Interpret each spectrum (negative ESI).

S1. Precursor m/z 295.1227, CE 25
96.9600:12 "HO4S-"
215.1656:5 "C12H23O3- (SO3 lost)"
295.1224:100 "C12H23O6S- (precursor)"
Best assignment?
Ion C12H23O6S-, likely [M-H]- of C12H24O6S; structure open.

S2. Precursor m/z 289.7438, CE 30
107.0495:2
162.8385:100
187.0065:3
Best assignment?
Likely inorganic or metal-containing ion.

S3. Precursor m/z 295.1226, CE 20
96.9600:3 "HO4S-"
215.1655:1 "C12H23O3- (SO3 lost)"
295.1224:100 "C12H23O6S- (precursor)"
What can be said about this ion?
Ion C12H23O6S-, likely [M-H]- of C12H24O6S; structure open.

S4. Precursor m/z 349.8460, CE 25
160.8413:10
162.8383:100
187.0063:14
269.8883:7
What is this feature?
Likely inorganic or metal-containing ion.

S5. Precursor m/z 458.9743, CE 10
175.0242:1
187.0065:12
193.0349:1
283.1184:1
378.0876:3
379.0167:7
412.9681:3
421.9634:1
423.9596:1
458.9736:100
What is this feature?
Ranked ion formulas (unconfirmed): C16H12ClN2O8S2- (score 0.21, explains 73%). Mass differences fit CH2O2 to 412.9681, SO3 to 379.0167.

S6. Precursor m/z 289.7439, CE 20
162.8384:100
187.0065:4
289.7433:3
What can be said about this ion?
Likely inorganic or metal-containing ion.

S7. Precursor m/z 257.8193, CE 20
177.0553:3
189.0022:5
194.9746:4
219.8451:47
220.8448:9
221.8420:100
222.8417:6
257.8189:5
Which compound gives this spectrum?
Likely inorganic or metal-containing ion.

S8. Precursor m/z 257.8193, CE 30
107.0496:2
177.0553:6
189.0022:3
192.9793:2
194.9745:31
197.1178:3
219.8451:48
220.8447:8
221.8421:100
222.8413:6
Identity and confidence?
Likely inorganic or metal-containing ion.

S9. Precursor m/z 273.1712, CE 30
59.0132:29 "C2H3O2-"
115.0395:25 "C5H7O3-"
149.0602:28 "C9H9O2-"
164.8356:76
165.8361:23
166.8327:100
193.0501:50
193.0866:46 "C11H13O3- (C3H12O2 lost)"
193.1594:25 "C13H21O- (CH4O4 lost)"
273.1704:63 "C14H25O5- (precursor)"
What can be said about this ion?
Best ion formula, uncertain: C14H25O5-.

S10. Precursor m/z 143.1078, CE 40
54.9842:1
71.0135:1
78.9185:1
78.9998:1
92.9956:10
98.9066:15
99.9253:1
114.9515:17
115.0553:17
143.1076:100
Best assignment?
Ion C8H15O2-, likely [M-H]- of C8H16O2; structure open.

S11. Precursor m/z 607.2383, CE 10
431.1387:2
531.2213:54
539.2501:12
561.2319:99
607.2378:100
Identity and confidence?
Ranked ion formulas (unconfirmed): C23H44O16P- (score 0.23, explains 100%). Mass differences fit CH2O2 to 561.2319.

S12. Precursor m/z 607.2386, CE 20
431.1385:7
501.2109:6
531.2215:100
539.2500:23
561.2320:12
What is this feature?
Ranked ion formulas (unconfirmed): C25H39N2O15- (score 0.49, explains 100%); C23H44O16P- (score 0.40, explains 100%); C34H41O6P2- (score 0.09, explains 100%). Mass differences fit CH2O2 to 561.2320.

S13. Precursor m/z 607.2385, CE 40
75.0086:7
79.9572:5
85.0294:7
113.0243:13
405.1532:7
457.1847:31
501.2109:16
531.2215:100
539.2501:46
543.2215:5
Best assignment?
Low-mass fragments fit 113.0243 C5H5O3-, 85.0294 C4H5O2-, 75.0086 C2H3O3-.

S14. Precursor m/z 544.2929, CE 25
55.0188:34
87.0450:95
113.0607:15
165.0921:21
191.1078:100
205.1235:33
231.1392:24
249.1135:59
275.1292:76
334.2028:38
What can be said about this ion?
Ranked ion formulas (unconfirmed): C30H42NO8- (score 0.48, explains 100%). Low-mass fragments fit 87.0450 C4H7O2-, 55.0188 C3H3O-.

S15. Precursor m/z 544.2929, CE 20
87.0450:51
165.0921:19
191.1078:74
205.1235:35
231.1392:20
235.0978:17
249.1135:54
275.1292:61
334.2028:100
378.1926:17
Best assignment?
Ranked ion formulas (unconfirmed): C30H42NO8- (score 0.48, explains 100%). Low-mass fragments fit 87.0450 C4H7O2-.

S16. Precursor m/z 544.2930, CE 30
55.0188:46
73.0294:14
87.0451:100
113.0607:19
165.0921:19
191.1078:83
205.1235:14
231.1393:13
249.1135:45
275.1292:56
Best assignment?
Ranked ion formulas (unconfirmed): C30H42NO8- (score 0.46, explains 100%). Low-mass fragments fit 87.0451 C4H7O2-, 73.0294 C3H5O2-, 55.0188 C3H3O-.

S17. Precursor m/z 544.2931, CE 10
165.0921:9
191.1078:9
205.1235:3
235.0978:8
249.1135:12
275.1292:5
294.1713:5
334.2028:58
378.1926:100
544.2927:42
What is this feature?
Ranked ion formulas (unconfirmed): C30H42NO8- (score 0.48, explains 100%).

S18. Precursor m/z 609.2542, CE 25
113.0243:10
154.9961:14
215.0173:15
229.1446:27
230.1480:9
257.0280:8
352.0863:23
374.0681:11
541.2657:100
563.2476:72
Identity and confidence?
Mass differences fit CH2O2 to 563.2476. Low-mass fragments fit 113.0243 C5H5O3-.

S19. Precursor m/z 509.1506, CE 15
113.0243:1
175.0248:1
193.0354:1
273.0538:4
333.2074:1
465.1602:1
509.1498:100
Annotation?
Ranked ion formulas (unconfirmed): C24H31O8P2- (score 0.32, explains 100%); C24H29O10S- (score 0.09, explains 100%). Mass differences fit CO2 to 465.1602. Low-mass fragments fit 113.0243 C5H5O3-.

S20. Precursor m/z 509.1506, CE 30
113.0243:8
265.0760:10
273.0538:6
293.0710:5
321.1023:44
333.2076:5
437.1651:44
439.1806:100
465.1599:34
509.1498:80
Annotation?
Mass differences fit CO2 to 465.1599. Low-mass fragments fit 113.0243 C5H5O3-.

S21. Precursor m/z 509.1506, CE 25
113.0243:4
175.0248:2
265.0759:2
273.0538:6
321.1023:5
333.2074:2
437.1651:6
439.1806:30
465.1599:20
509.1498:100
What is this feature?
Mass differences fit CO2 to 465.1599. Low-mass fragments fit 113.0243 C5H5O3-.

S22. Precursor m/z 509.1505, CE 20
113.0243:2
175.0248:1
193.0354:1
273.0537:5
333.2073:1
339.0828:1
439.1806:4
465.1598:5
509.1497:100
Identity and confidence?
Mass differences fit CO2 to 465.1598. Low-mass fragments fit 113.0243 C5H5O3-.

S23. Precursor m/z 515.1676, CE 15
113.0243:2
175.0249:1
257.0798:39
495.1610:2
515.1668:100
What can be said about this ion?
The ion at 257.0798 would be the monomer if this is a proton-bound dimer. Ranked ion formulas (unconfirmed): C21H31F3O9P- (score 1.00, explains 100%). The first would be C21H32F3O9P as [M-H]-.

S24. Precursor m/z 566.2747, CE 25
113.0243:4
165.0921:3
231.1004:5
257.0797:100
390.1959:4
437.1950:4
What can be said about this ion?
Ranked ion formulas (unconfirmed): C25H45NO11P- (score 0.55, explains 95%). The first would be C25H46NO11P as [M-H]-. If C25H45NO11P-: fragment formulas: 437.1950 C19H34O9P-, 257.0797 C8H18O7P-, 231.1004 C7H20O6P-.

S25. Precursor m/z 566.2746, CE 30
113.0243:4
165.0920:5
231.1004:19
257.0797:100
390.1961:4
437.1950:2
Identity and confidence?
Ranked ion formulas (unconfirmed): C25H45NO11P- (score 0.58, explains 100%). The first would be C25H46NO11P as [M-H]-. If C25H45NO11P-: assigned ions: 257.0797 C8H18O7P-, 231.1004 C7H20O6P-, 165.0920 C10H13O2-.

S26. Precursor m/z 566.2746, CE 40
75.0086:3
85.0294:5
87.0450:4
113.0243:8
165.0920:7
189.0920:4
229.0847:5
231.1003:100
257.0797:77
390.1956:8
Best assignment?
Ranked ion formulas (unconfirmed): C25H45NO11P- (score 0.53, explains 97%). The first would be C25H46NO11P as [M-H]-. If C25H45NO11P-: fragment formulas: 257.0797 C8H18O7P-, 231.1003 C7H20O6P-, 229.0847 C7H18O6P-, 189.0920 C12H13O2-, 165.0920 C10H13O2-, 113.0243 C5H5O3-, 87.0450 C4H7O2-, 85.0294 C4H5O2-.

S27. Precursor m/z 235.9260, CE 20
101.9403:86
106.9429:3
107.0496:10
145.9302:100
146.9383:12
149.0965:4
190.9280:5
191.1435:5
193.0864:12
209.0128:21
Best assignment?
Likely inorganic or metal-containing ion.

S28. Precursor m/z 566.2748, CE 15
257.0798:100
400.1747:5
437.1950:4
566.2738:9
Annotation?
Ranked ion formulas (unconfirmed): C25H45NO11P- (score 0.59, explains 100%). The first would be C25H46NO11P as [M-H]-.

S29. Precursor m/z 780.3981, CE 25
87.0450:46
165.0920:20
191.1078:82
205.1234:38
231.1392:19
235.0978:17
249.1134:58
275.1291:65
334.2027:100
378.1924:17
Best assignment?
Low-mass fragments fit 87.0450 C4H7O2-.

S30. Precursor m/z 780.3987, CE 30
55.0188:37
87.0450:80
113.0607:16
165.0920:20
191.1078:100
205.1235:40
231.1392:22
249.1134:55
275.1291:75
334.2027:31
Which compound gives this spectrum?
Low-mass fragments fit 87.0450 C4H7O2-, 55.0188 C3H3O-.

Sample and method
Organism listed for the study: Homo sapiens
Project: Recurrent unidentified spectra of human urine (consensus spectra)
